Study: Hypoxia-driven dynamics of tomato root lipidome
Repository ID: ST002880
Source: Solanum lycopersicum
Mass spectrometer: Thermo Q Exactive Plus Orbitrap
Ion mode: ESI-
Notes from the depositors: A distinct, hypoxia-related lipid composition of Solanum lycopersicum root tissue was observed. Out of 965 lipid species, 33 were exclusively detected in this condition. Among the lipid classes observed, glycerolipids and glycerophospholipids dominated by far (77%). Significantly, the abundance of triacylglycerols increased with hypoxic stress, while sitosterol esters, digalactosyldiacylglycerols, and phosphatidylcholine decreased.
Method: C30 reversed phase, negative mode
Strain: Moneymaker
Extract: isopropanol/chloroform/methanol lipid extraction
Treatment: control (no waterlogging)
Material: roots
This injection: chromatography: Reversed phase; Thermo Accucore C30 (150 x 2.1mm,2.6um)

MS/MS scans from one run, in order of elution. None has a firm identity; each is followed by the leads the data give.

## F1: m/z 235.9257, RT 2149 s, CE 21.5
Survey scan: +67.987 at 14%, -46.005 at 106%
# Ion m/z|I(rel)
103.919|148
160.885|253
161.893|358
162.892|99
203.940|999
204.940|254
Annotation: Likely inorganic or metal-containing ion.

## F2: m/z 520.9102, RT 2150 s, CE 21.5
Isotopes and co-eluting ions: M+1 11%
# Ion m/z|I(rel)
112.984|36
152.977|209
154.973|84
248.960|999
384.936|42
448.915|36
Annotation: Likely inorganic or metal-containing ion.

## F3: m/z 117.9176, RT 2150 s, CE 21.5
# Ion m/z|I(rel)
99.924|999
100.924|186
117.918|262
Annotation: Likely inorganic or metal-containing ion. This scan alone may not settle the call. The spectrum may be mixed.

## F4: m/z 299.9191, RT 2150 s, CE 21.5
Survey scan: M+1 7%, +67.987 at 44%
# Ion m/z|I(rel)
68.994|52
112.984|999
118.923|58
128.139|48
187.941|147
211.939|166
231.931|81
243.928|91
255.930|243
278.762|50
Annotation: Likely inorganic or metal-containing ion.

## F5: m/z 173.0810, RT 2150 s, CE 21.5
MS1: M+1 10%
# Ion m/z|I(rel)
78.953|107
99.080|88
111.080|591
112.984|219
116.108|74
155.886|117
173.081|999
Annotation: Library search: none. Formula: undetermined. Precursor loses C2H2O3 to 99.080.

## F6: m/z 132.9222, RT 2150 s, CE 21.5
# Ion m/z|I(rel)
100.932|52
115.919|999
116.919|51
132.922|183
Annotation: Likely inorganic or metal-containing ion. This scan alone may not settle the call.

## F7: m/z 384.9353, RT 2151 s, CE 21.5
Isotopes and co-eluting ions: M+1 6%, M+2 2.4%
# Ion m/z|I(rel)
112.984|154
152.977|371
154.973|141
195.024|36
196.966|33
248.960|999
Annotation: Likely inorganic or metal-containing ion.

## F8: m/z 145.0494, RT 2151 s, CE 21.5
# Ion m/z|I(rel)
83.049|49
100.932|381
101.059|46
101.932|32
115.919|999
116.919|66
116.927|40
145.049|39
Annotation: Likely inorganic or metal-containing ion. The spectrum may be mixed.

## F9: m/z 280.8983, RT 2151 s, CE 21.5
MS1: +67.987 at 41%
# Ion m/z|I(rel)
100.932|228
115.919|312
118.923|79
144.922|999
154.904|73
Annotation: Likely inorganic or metal-containing ion.

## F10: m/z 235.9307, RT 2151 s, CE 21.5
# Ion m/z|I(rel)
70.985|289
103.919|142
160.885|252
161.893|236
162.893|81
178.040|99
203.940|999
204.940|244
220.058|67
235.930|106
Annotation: Likely inorganic or metal-containing ion. The spectrum may be mixed.

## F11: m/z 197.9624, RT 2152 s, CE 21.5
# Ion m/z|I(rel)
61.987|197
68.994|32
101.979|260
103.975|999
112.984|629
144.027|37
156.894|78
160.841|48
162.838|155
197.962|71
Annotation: Likely inorganic or metal-containing ion.

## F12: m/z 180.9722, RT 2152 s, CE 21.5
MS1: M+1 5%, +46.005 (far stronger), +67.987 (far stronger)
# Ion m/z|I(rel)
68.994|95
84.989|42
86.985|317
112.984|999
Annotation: Likely inorganic or metal-containing ion.

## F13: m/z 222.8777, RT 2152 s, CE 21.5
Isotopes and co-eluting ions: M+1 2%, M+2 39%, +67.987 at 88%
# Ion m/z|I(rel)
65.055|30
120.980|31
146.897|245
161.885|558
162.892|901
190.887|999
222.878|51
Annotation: Likely inorganic or metal-containing ion.

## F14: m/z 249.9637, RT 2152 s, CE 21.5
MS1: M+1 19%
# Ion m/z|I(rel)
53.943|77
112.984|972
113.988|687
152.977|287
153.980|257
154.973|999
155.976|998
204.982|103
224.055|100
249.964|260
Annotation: Likely inorganic or metal-containing ion.

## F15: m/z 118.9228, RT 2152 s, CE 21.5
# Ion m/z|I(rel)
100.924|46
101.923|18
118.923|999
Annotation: Likely inorganic or metal-containing ion. This scan alone may not settle the call.

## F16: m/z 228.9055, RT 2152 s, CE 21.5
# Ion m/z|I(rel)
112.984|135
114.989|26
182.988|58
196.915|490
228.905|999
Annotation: Likely inorganic or metal-containing ion.

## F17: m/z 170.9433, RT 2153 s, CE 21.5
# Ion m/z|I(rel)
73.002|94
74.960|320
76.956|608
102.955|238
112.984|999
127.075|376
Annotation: Likely inorganic or metal-containing ion. The spectrum may be mixed.

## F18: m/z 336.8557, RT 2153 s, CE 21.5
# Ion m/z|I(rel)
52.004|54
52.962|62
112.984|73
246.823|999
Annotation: Likely inorganic or metal-containing ion.

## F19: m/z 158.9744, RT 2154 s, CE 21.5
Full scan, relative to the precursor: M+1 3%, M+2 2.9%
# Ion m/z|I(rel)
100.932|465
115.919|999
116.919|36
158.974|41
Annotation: Likely inorganic or metal-containing ion.

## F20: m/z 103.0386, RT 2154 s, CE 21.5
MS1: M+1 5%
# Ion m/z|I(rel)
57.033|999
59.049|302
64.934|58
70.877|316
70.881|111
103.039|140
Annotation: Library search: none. Formula: undetermined. Precursor loses CO2 to 59.049, CH2O2 to 57.033.

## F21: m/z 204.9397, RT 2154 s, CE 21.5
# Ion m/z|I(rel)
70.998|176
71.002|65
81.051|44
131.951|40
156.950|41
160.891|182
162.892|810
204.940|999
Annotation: Likely inorganic or metal-containing ion.

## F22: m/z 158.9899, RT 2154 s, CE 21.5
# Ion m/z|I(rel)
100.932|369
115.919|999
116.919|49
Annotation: Likely inorganic or metal-containing ion. The spectrum may be mixed.

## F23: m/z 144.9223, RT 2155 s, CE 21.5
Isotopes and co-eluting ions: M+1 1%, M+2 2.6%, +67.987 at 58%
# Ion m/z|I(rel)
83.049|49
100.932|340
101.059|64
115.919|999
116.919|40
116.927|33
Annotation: Likely inorganic or metal-containing ion.

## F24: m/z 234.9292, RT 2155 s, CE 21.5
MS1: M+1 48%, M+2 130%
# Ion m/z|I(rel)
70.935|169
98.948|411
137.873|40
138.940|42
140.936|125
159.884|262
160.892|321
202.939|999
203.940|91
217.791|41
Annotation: Likely inorganic or metal-containing ion.

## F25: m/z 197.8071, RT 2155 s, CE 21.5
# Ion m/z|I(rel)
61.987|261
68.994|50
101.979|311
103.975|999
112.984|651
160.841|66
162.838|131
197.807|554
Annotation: Likely inorganic or metal-containing ion. The spectrum may be mixed.

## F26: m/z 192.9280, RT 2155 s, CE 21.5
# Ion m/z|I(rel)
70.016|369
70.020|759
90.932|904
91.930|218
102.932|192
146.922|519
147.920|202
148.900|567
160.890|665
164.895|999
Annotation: Likely inorganic or metal-containing ion. The spectrum may be mixed.

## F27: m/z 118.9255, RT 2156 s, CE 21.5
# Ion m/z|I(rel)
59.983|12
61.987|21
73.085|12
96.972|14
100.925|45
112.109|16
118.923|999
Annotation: Likely inorganic or metal-containing ion.

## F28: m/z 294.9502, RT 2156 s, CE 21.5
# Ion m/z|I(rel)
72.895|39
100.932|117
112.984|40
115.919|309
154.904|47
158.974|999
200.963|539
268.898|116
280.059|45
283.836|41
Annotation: Likely inorganic or metal-containing ion.

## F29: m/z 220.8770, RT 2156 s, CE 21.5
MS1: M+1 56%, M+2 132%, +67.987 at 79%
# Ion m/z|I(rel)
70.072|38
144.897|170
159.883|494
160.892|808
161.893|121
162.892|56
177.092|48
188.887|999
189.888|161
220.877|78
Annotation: Likely inorganic or metal-containing ion.

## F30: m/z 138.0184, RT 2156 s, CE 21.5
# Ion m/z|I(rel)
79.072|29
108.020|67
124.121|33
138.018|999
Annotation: Likely inorganic or metal-containing ion. This scan alone may not settle the call.
